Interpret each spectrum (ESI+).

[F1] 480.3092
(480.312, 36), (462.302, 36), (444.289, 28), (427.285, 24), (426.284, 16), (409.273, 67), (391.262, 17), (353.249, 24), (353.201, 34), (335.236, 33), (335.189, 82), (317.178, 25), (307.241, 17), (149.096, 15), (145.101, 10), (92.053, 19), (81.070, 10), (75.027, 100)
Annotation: Precursor loses 2 H2O to 444.289. Fragments with one fitting formula: 149.096 C10H13O+, 145.101 C11H13+, 81.070 C6H9+. Formula: undetermined. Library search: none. Retention time: 4.8 min.

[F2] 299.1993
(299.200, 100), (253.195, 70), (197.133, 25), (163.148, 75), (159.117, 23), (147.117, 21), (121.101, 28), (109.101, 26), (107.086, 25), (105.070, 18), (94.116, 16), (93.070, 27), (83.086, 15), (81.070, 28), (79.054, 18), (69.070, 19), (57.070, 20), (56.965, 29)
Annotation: Precursor loses CH2O2 to 253.195. Fragments with one fitting formula: 163.148 C12H19+, 159.117 C12H15+, 147.117 C11H15+, 121.101 C9H13+, 109.101 C8H13+, 107.086 C8H11+, 105.070 C8H9+, 93.070 C7H9+, 83.086 C6H11+, 81.070 C6H9+, 79.054 C6H7+, 69.070 C5H9+, 57.070 C4H9+. Formula: undetermined. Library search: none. Retention time: 4.8 min.

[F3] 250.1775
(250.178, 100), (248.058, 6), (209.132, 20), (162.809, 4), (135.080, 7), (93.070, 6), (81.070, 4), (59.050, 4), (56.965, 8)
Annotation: The ion is C13H25NNaO2+. Another ion of the same compound would help confirm this. Retention time: 4.7 min.

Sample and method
Organism or sample type: Rattus norvegicus
MS platform: maXis
Run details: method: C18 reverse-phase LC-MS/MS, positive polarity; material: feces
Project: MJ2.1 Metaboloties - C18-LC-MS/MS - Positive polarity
